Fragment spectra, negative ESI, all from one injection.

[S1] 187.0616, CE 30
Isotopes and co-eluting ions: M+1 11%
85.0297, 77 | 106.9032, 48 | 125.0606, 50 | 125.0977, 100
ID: Ion formula probably C8H11O5-. It comes off at 130 s.

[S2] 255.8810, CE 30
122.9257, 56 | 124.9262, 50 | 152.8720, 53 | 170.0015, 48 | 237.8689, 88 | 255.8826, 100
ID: Likely inorganic or metal-containing ion. Estimated probability 0.65. The spectrum may be mixed. It comes off at 130 s.

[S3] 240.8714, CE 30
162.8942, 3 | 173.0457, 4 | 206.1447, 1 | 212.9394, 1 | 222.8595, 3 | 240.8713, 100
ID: Likely inorganic or metal-containing ion. Estimated probability 0.80. It comes off at 130 s.

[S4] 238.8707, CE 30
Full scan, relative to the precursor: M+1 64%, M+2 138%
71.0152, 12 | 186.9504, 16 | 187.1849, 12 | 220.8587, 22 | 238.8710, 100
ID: Likely inorganic or metal-containing ion. A better scan would help confirm this. Estimated probability 0.78. It comes off at 130 s.

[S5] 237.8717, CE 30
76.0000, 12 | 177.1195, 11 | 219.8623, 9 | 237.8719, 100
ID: Likely inorganic or metal-containing ion. A better scan would help confirm this. Estimated probability 0.78. It comes off at 131 s.

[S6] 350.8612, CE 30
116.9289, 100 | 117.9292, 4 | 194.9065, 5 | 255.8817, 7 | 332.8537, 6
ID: Likely inorganic or metal-containing ion. Estimated probability 0.80. It comes off at 131 s.

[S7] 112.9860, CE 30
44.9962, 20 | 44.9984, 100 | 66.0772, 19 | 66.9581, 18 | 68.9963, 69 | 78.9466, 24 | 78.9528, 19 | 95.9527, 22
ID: Ion formula C2F3O2-; adduct and structure open. A better scan would help confirm this. Some main peaks are unassigned, so the spectrum may be mixed. It comes off at 131 s.

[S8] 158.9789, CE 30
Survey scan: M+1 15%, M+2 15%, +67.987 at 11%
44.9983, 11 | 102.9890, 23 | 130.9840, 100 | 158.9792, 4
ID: Probably not a sample metabolite as such: magnesium adduct ion, MgC3H3O6-. Estimated probability 0.86. It comes off at 131 s.

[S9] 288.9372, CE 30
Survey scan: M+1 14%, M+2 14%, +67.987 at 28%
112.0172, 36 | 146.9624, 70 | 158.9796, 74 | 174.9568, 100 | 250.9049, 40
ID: Likely inorganic or metal-containing ion. Estimated probability 0.65. It comes off at 131 s.

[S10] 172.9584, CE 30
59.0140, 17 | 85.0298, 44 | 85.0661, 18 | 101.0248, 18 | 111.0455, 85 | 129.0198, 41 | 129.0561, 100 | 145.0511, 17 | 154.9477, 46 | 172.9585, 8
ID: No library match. No formula scored well. Neutral losses: H2O to 154.9477. The spectrum may be mixed. It comes off at 132 s.

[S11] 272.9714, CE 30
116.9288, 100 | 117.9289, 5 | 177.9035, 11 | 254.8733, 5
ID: Likely inorganic or metal-containing ion. Estimated probability 0.80. The spectrum may be mixed. It comes off at 132 s.

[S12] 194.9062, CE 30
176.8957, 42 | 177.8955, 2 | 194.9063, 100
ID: Likely inorganic or metal-containing ion. Estimated probability 0.80. It comes off at 132 s.

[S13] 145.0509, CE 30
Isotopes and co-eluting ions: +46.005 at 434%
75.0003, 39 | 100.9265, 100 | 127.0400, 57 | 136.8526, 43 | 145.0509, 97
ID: Ion formula C6H9O4-; adduct and structure open. Some main peaks are unassigned, so the spectrum may be mixed. It comes off at 132 s.

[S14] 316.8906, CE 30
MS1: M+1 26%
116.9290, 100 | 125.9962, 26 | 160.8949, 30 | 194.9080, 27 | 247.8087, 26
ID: Likely inorganic or metal-containing ion. Estimated probability 0.65. It comes off at 133 s.

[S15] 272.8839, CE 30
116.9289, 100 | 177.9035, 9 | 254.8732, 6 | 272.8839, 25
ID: Likely inorganic or metal-containing ion. Estimated probability 0.80. It comes off at 133 s.

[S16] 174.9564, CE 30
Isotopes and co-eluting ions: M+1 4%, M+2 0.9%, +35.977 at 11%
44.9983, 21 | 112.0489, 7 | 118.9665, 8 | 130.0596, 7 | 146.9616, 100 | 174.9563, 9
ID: Likely inorganic or metal-containing ion. A better scan would help confirm this. Estimated probability 0.78. It comes off at 133 s.

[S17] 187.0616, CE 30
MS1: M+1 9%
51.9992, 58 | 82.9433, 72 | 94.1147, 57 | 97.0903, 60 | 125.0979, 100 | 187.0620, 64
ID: Ion formula probably C8H11O5-. Some main peaks are unassigned, so the spectrum may be mixed. It comes off at 134 s.

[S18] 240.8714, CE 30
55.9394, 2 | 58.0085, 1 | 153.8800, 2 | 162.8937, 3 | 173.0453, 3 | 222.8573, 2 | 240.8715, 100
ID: Likely inorganic or metal-containing ion. A better scan would help confirm this. Estimated probability 0.78. It comes off at 134 s.

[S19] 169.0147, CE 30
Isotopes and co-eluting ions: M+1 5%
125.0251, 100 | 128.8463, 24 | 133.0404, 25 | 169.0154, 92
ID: Likely formula C7H6O5 ([M-H]-, ion C7H5O5-). Estimated probability 0.86. It comes off at 135 s.
Peak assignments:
- 125.0251 C6H5O3- loss of CO2
- 169.0154 C7H5O5- (precursor)
Possible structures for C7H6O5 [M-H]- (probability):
- Phloroglucinol carboxylic acid, O=C(O)c1c(O)cc(O)cc1O 0.30
- Gallic acid, O=C(O)c1cc(O)c(O)c(O)c1 0.12
- 5-hydroxy-2-methyl-4-oxopyran-3-carboxylic acid, Cc1occ(O)c(=O)c1C(=O)O 0.03
- not listed 0.55

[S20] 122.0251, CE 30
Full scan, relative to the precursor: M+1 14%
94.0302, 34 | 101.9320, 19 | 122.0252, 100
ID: Likely formula C6H5NO2 ([M-H]-, ion C6H4NO2-). A better scan would help confirm this. Estimated probability 0.79. It comes off at 135 s.
Peak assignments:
- 94.0302 C5H4NO- loss of CO
- 122.0252 C6H4NO2- (precursor)
Possible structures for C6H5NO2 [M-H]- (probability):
- 5-iminocyclohex-3-ene-1,2-dione, N=C1C=CC(=O)C(=O)C1 0.14
- 5-hydroxypyridine-2-carbaldehyde, O=Cc1ccc(O)cn1 0.03
- not listed 0.83

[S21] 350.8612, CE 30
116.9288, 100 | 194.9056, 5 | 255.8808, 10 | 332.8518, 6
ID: Likely inorganic or metal-containing ion. Estimated probability 0.80. It comes off at 135 s.

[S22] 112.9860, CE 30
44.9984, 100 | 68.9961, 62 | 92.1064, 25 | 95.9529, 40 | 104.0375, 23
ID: Likely formula C2HF3O2 ([M-H]-, ion C2F3O2-). Some main peaks are unassigned, so the spectrum may be mixed. It comes off at 135 s.

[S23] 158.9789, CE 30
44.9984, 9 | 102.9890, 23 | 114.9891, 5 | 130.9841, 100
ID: Probably not a sample metabolite as such: magnesium adduct ion, MgC3H3O6-. Estimated probability 0.86. It comes off at 135 s.

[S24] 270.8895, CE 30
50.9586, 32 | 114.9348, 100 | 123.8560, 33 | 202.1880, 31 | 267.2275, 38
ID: Likely inorganic or metal-containing ion. Estimated probability 0.65. It comes off at 136 s.

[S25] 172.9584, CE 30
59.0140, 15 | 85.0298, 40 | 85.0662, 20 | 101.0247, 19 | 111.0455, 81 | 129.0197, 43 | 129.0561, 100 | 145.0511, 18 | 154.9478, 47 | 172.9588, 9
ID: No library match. No formula scored well. Neutral losses: H2O to 154.9478. The spectrum may be mixed. It comes off at 136 s.

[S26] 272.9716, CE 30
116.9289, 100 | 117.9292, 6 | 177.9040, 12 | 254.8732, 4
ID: Likely inorganic or metal-containing ion. Estimated probability 0.80. The spectrum may be mixed. It comes off at 136 s.

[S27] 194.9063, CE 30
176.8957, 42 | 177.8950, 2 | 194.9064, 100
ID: Likely inorganic or metal-containing ion. Estimated probability 0.80. It comes off at 136 s.

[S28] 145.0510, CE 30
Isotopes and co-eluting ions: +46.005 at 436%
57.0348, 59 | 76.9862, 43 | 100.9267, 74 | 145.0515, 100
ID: Ion formula C6H9O4-; adduct and structure open. It comes off at 137 s.

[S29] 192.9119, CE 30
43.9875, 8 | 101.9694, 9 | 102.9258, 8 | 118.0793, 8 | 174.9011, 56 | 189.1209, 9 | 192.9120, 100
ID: Likely inorganic or metal-containing ion. Estimated probability 0.65. It comes off at 137 s.

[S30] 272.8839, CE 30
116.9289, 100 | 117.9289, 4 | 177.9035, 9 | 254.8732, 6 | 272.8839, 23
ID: Likely inorganic or metal-containing ion. Estimated probability 0.80. It comes off at 137 s.

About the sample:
Organism: Thermus thermophilus
Instrument: Thermo Orbitrap Exploris 120
Treatment: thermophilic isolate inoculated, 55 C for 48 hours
Group: thermophile
Method: negative ion mode
Material: sterilized milk culture
Strain: isolate AR1
Run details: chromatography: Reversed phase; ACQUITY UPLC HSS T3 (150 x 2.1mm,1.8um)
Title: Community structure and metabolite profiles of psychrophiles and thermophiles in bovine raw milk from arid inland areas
